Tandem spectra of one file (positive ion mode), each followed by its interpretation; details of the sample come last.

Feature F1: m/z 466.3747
peak 81.0707 0.155 = C6H9+
peak 83.0862 0.073 = C6H11+
peak 85.0975 0.050
peak 85.1021 0.245 = C6H13+
peak 86.8742 0.038
peak 89.0598 1.000
peak 95.0863 0.185 = C7H11+
peak 107.0865 0.049 = C8H11+
peak 109.1022 0.174 = C8H13+
peak 121.1020 0.066 = C9H13+
peak 123.1183 0.067
peak 133.0876 0.630
peak 151.0991 0.040
peak 177.1135 0.083
peak 239.1490 0.552 = C10H23O6+
peak 240.1562 0.064
peak 277.2187 0.048
peak 333.1237 0.038
peak 343.7286 0.045
peak 386.6841 0.042
peak 421.3080 0.049
peak 421.3601 0.221
peak 447.3529 0.045
Result: Likely formula C24H48O7 ([M+NH4]+, ion C24H52NO7+). Class: Carboxylic acids and derivatives. This scan alone may not settle the call. tR 5.7 min.

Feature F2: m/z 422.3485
peak 81.0701 0.232 = C6H9+
peak 83.0863 0.058 = C6H11+
peak 85.1022 0.178 = C6H13+
peak 89.0598 1.000
peak 93.0706 0.051 = C7H9+
peak 95.0858 0.253 = C7H11+
peak 105.0706 0.065 = C8H9+
peak 107.0712 0.057 = C4H11O3+
peak 107.0866 0.069 = C8H11+
peak 109.1024 0.187
peak 119.0866 0.049
peak 121.1026 0.166
peak 123.1181 0.068
peak 133.0860 0.530
peak 135.1180 0.050
peak 137.0973 0.051
peak 149.1333 0.088 = C11H17+
peak 151.0977 0.060
peak 165.0912 0.335 = C10H13O2+
peak 177.1145 0.150
peak 177.1655 0.049
peak 195.1228 0.849 = C8H19O5+
peak 196.1279 0.064
peak 203.1456 0.046
peak 221.1557 0.104
peak 223.1204 0.116
peak 377.3271 0.269 = C21H45O5+ (loss of CH3NO)
peak 378.3368 0.060
Result: Likely formula C22H44O6 ([M+NH4]+, ion C22H48NO6+). This scan alone may not settle the call. tR 5.8 min.
Ranked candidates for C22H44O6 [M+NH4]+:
2-[2-[2-(2-hydroxyethoxy)ethoxy]ethoxy]ethyl tetradecanoate, CCCCCCCCCCCCCC(=O)OCCOCCOCCOCCO (28%)
not listed (72%)

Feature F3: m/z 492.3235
peak 251.0466 0.537 = C12H12O4P+
peak 252.0499 0.075
peak 307.1087 0.604 = C16H20O4P+
peak 308.1121 0.117
peak 363.1721 1.000 = C20H28O4P+
peak 364.1754 0.256
peak 365.1785 0.024
peak 419.2346 0.478 = C24H36O4P+ (loss of C4H11N)
peak 420.2377 0.153
peak 475.2971 0.148 = C28H44O4P+ (loss of NH3)
peak 476.3006 0.059
Result: [M+NH4]+ of C28H43O4P; best candidate, uncertain: bis(2,4-ditert-butylphenyl) hydrogen phosphate, CC(C)(C)c1ccc(OP(=O)(O)Oc2ccc(C(C)(C)C)cc2C(C)(C)C)c(C(C)(C)C)c1. Class: Organic phosphoric acids and derivatives. tR 5.8 min.
Ranked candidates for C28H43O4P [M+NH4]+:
bis(2,4-ditert-butylphenyl) hydrogen phosphate, CC(C)(C)c1ccc(OP(=O)(O)Oc2ccc(C(C)(C)C)cc2C(C)(C)C)c(C(C)(C)C)c1 (64%)
bis(2,6-ditert-butylphenyl) hydrogen phosphate, CC(C)(C)c1cccc(C(C)(C)C)c1OP(=O)(O)Oc1c(C(C)(C)C)cccc1C(C)(C)C (4%)
bis(3,5-ditert-butylphenyl) hydrogen phosphate, CC(C)(C)c1cc(OP(=O)(O)Oc2cc(C(C)(C)C)cc(C(C)(C)C)c2)cc(C(C)(C)C)c1 (3%)
not listed (29%)

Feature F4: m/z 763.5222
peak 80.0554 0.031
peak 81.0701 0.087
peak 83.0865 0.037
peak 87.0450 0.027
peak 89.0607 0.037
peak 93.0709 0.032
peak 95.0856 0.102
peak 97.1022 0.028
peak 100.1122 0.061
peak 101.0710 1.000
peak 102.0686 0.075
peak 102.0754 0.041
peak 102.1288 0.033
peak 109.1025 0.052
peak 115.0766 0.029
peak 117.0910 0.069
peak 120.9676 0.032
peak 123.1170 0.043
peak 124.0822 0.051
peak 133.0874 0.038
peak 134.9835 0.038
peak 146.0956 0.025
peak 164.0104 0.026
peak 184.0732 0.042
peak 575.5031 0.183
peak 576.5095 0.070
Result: Tentative composition C42H77NaO8P+. This ion alone may not settle the call. Some main peaks are unassigned, so the spectrum may be mixed. tR 5.9 min.

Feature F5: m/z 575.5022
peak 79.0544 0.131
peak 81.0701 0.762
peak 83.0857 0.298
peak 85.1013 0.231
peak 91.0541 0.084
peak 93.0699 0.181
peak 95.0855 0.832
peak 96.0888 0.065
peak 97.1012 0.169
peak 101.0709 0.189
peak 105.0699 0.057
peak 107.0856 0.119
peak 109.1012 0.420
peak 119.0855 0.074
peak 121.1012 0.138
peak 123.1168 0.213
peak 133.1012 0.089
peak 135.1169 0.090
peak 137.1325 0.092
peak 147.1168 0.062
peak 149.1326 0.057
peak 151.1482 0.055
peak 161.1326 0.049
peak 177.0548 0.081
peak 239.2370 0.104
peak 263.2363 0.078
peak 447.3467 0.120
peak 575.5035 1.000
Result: Candidate ion formulas, none certain: C37H67O4+, score 0.66. Assuming C37H67O4+: main product ions: 447.3467 C28H47O4+, 263.2363 C18H31O+, 239.2370 C16H31O+, 177.0548 C10H9O3+, 161.1326 C12H17+, 151.1482 C11H19+, 149.1326 C11H17+, 147.1168 C11H15+, 137.1325 C10H17+, 135.1169 C10H15+, 133.1012 C10H13+, 123.1168 C9H15+, 121.1012 C9H13+, 119.0855 C9H11+, 109.1012 C8H13+, 107.0856 C8H11+, 105.0699 C8H9+, 97.1012 C7H13+, 95.0855 C7H11+, 93.0699 C7H9+, 91.0541 C7H7+, 85.1013 C6H13+, 83.0857 C6H11+, 81.0701 C6H9+, 79.0544 C6H7+. tR 5.8 min.

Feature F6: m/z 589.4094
peak 117.0335 0.027
peak 145.0284 0.241 = C9H5O2+
peak 146.0319 0.023
peak 177.0547 1.000 = C10H9O3+
peak 178.0581 0.115
peak 277.2159 0.072 = C18H29O2+
peak 295.2263 0.048 = C18H31O3+
peak 589.4090 0.023 = C35H57O7+ (precursor)
Result: Tentative composition C35H57O7+. tR 5.9 min.

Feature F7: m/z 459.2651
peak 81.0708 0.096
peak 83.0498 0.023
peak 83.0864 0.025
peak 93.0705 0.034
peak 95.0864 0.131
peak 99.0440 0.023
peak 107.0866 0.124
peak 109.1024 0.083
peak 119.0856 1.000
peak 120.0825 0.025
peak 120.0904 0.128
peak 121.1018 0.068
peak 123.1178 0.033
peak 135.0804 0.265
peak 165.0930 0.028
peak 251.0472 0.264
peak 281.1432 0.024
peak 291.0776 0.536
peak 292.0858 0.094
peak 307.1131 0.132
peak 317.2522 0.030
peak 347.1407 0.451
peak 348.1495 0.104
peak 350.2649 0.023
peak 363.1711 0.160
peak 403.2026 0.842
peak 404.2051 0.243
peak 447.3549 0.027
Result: Losses from the precursor: C4H8 to 403.2026. Small ions: 135.0804 C9H11O+, 121.1018 C9H13+, 119.0856 C9H11+. tR 5.8 min.

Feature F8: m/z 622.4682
peak 79.0544 0.072 = C6H7+
peak 81.0701 0.123 = C6H9+
peak 93.0700 0.131 = C7H9+
peak 95.0856 0.130 = C7H11+
peak 97.1022 0.045
peak 99.0805 0.041 = C6H11O+
peak 105.0699 0.048 = C8H9+
peak 107.0857 0.089 = C8H11+
peak 109.1012 0.095 = C8H13+
peak 113.0959 0.043 = C7H13O+
peak 119.0858 0.049 = C9H11+
peak 121.1012 0.123 = C9H13+
peak 133.1029 0.077
peak 135.1169 0.096 = C10H15+
peak 137.0962 0.094 = C9H13O+
peak 147.1168 0.067 = C11H15+
peak 149.1327 0.073 = C11H17+
peak 151.1117 0.110 = C10H15O+
peak 165.1276 0.055 = C11H17O+
peak 259.2051 0.045 = C18H27O+
peak 277.2159 1.000 = C18H29O2+
peak 278.2194 0.126
peak 293.2107 0.418 = C18H29O3+
peak 294.2140 0.075
peak 295.2262 0.790 = C18H31O3+
peak 296.2292 0.084
peak 447.3482 0.055 = C28H47O4+
peak 495.4070 0.044
Result: Likely formula C36H60O7 ([M+NH4]+, ion C36H64NO7+). tR 5.8 min.

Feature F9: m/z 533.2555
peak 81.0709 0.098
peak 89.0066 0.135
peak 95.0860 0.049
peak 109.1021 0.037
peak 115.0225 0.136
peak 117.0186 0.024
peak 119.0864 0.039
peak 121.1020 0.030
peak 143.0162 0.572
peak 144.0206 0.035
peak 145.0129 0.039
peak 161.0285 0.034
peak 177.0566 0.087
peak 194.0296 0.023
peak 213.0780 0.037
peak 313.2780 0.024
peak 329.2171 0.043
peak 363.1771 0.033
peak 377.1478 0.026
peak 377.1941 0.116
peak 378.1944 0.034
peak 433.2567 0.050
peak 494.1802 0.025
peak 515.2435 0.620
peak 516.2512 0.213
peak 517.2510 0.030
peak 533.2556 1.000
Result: Losses from the precursor: H2O to 515.2435. Small ions: 95.0860 C7H11+. tR 5.8 min.

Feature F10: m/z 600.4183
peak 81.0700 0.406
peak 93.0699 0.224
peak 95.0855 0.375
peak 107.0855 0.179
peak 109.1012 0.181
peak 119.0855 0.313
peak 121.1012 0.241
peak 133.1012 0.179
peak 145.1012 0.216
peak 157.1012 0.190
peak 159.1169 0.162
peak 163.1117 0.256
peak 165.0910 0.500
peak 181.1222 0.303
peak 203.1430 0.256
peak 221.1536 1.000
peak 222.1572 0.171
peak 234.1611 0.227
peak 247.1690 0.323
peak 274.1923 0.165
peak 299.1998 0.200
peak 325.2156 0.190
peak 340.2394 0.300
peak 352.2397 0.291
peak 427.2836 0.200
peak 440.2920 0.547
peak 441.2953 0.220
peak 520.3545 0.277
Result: Candidate ion formulas, none certain: C36H59NO4P+, score 0.17. Small ions: 163.1117 C11H15O+, 159.1169 C12H15+, 157.1012 C12H13+, 145.1012 C11H13+, 133.1012 C10H13+, 121.1012 C9H13+, 119.0855 C9H11+, 109.1012 C8H13+, 107.0855 C8H11+, 95.0855 C7H11+, 93.0699 C7H9+, 81.0700 C6H9+. tR 5.8 min.

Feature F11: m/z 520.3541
peak 95.0863 0.023
peak 184.0763 0.028
peak 251.0236 0.031
peak 251.0467 0.483 = C12H12O4P+
peak 252.0502 0.117
peak 264.2711 0.027
peak 307.0769 0.031
peak 307.1088 0.661 = C16H20O4P+
peak 308.1120 0.184
peak 309.1196 0.027
peak 363.1108 0.027
peak 363.1292 0.046
peak 363.1722 1.000 = C20H28O4P+
peak 364.1755 0.337
peak 365.1854 0.041
peak 419.2348 0.433 = C24H36O4P+
peak 420.2382 0.161
peak 421.2506 0.038
peak 440.3009 0.041
peak 475.2975 0.163 = C28H44O4P+ (loss of C2H7N)
peak 476.3099 0.082
peak 520.3568 0.086 = C30H51NO4P+ (precursor)
Result: [M+NH4]+ of C30H47O4P; best candidate, uncertain: bis(2,4-ditert-butylphenyl) ethyl phosphate, CCOP(=O)(Oc1ccc(C(C)(C)C)cc1C(C)(C)C)Oc1ccc(C(C)(C)C)cc1C(C)(C)C. tR 5.8 min.
Ranked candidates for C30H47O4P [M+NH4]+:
bis(2,4-ditert-butylphenyl) ethyl phosphate, CCOP(=O)(Oc1ccc(C(C)(C)C)cc1C(C)(C)C)Oc1ccc(C(C)(C)C)cc1C(C)(C)C (66%)
not listed (34%)

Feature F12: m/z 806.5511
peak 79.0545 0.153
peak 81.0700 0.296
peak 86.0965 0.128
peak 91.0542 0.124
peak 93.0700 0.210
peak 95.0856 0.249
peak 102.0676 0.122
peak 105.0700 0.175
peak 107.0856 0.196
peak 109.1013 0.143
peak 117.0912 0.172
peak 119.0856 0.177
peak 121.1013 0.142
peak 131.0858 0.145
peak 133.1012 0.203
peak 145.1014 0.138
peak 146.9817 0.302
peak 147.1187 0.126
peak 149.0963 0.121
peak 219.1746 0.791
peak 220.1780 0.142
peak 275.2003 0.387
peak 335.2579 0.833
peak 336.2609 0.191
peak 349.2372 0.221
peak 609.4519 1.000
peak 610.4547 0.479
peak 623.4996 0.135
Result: Small ions: 149.0963 C10H13O+, 145.1014 C11H13+, 133.1012 C10H13+, 131.0858 C10H11+, 121.1013 C9H13+, 119.0856 C9H11+, 117.0912 C6H13O2+, 109.1013 C8H13+, 107.0856 C8H11+, 105.0700 C8H9+, 95.0856 C7H11+, 93.0700 C7H9+, 91.0542 C7H7+, 86.0965 C5H12N+, 81.0700 C6H9+, 79.0545 C6H7+. tR 5.8 min.

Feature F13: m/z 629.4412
peak 80.0551 0.013
peak 81.0700 0.071 = C6H9+
peak 83.0863 0.025 = C6H11+
peak 89.0597 0.043
peak 93.0706 0.022 = C7H9+
peak 95.0856 0.061 = C7H11+
peak 97.1019 0.013 = C7H13+
peak 102.0686 0.015
peak 103.0761 0.018 = C5H11O2+
peak 107.0861 0.022 = C8H11+
peak 109.1020 0.021 = C8H13+
peak 117.0920 0.025 = C6H13O2+
peak 119.0870 0.014
peak 124.0816 0.012
peak 133.0877 0.040
peak 146.0947 0.011
peak 168.1088 0.013
peak 177.0548 0.043 = C10H9O3+
peak 293.1401 0.034
peak 317.2085 0.095 = C18H30NaO3+
peak 318.2169 0.012
peak 335.2192 0.095 = C18H32NaO4+
peak 336.2251 0.011
peak 447.3541 0.023
peak 489.3302 0.012
peak 517.3950 0.014
peak 611.4366 0.012
peak 629.4399 1.000 = C36H62NaO7+ (precursor)
Result: Tentative composition C36H62NaO7+. This scan alone may not settle the call. tR 5.7 min.

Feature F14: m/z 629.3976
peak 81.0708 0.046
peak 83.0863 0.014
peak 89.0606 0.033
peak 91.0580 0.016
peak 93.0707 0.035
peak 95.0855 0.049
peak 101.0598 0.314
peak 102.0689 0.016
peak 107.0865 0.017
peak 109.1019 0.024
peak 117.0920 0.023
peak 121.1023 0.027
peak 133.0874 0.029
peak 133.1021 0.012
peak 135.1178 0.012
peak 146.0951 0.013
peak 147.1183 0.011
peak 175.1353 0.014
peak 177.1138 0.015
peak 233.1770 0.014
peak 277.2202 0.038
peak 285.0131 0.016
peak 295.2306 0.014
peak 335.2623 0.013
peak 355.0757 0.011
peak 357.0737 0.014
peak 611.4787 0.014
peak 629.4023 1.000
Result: Small ions: 109.1019 C8H13+, 101.0598 C5H9O2+, 95.0855 C7H11+, 93.0707 C7H9+. tR 5.9 min.

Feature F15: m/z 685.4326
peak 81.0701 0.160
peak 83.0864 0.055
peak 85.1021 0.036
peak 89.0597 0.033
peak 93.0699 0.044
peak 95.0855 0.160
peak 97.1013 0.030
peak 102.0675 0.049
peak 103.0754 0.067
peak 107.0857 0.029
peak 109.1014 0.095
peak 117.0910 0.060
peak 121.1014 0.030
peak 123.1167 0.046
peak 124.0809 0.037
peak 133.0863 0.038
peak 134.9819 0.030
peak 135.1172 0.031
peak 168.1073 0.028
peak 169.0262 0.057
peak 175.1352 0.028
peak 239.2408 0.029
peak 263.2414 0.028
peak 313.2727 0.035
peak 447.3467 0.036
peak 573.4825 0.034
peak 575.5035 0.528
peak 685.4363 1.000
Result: Tentative composition C42H63NaO4P+. This ion alone may not settle the call. tR 5.9 min.

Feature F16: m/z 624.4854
peak 79.0544 0.116 = C6H7+
peak 81.0701 0.203 = C6H9+
peak 89.0597 0.072
peak 93.0699 0.197 = C7H9+
peak 95.0491 0.106 = C6H7O+
peak 95.0855 0.232 = C7H11+
peak 97.1022 0.076 = C7H13+
peak 99.0805 0.071 = C6H11O+
peak 105.0699 0.080 = C8H9+
peak 107.0855 0.136 = C8H11+
peak 109.1013 0.135 = C8H13+
peak 119.0855 0.105 = C9H11+
peak 121.1012 0.161 = C9H13+
peak 133.1012 0.100 = C10H13+
peak 135.1169 0.153 = C10H15+
peak 137.0962 0.150 = C9H13O+
peak 139.1117 0.070 = C9H15O+
peak 147.1168 0.110 = C11H15+
peak 149.1325 0.109 = C11H17+
peak 151.1118 0.163 = C10H15O+
peak 165.1272 0.081 = C11H17O+
peak 177.0550 0.080 = C10H9O3+
peak 277.2159 1.000 = C18H29O2+
peak 278.2194 0.289
peak 293.2107 0.227 = C18H29O3+
peak 294.2144 0.121
peak 295.2262 0.755 = C18H31O3+
peak 296.2294 0.215
Result: Tentative composition C36H66NO7+. tR 5.7 min.

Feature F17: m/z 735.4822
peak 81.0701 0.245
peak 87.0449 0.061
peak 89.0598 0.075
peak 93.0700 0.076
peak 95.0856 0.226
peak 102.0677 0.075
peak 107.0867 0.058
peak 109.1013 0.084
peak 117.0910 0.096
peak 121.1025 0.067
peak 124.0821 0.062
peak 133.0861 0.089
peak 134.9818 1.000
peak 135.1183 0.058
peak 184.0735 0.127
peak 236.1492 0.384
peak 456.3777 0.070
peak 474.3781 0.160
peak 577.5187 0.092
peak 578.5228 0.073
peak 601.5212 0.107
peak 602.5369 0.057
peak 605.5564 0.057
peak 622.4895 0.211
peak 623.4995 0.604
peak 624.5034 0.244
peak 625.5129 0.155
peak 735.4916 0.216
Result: Small ions: 133.0861 C6H13O3+, 117.0910 C6H13O2+, 109.1013 C8H13+, 95.0856 C7H11+, 93.0700 C7H9+, 89.0598 C4H9O2+, 81.0701 C6H9+. tR 5.8 min.

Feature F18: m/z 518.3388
peak 163.0414 0.045
peak 177.0570 0.046
peak 251.0228 0.023
peak 251.0466 0.477 = C12H12O4P+
peak 252.0545 0.078
peak 307.0774 0.028
peak 307.1089 0.623 = C16H20O4P+
peak 308.1122 0.126
peak 363.1291 0.040
peak 363.1724 1.000 = C20H28O4P+
peak 364.1757 0.236
peak 419.2350 0.377 = C24H36O4P+ (loss of C6H13N)
peak 420.2393 0.080
peak 475.2964 0.132 = C28H44O4P+ (loss of C2H5N)
peak 476.3109 0.055
Result: Tentative composition C30H49NO4P+. tR 5.9 min.

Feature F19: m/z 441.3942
peak 79.0548 0.061 = C6H7+
peak 81.0700 0.373 = C6H9+
peak 83.0857 0.505 = C6H11+
peak 85.1013 0.278 = C6H13+
peak 93.0709 0.152 = C7H9+
peak 95.0857 0.460 = C7H11+
peak 97.0656 0.050 = C6H9O+
peak 97.1012 0.426 = C7H13+
peak 107.0856 0.234 = C8H11+
peak 109.1013 0.302 = C8H13+
peak 111.0815 0.107 = C7H11O+
peak 111.1179 0.058 = C8H15+
peak 121.1011 0.207 = C9H13+
peak 123.1185 0.171
peak 125.0977 0.135
peak 135.1185 0.252
peak 137.1336 0.052
peak 139.1134 0.127
peak 149.1346 0.153
peak 153.1295 0.122
peak 163.1501 0.111
peak 175.0188 0.140
peak 177.1659 0.107
peak 191.1827 0.046
peak 219.1773 0.053
peak 349.3478 0.216 = C24H45O+ (loss of C3H8O3)
peak 423.3890 0.170
peak 441.3950 1.000 = C27H53O4+ (precursor)
Result: A weak lead: MG 24:1, C27H52O4, [M+H]+. tR 5.9 min.

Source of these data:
Sample origin: Zea mays
Acquired on: Q-Exactive
Preparation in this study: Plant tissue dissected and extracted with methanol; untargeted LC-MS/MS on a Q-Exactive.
Extract: methanol
Treatment: untreated control
Material: corn plant tissue
Data set: Corn-Bacillus Interaction V
Accession: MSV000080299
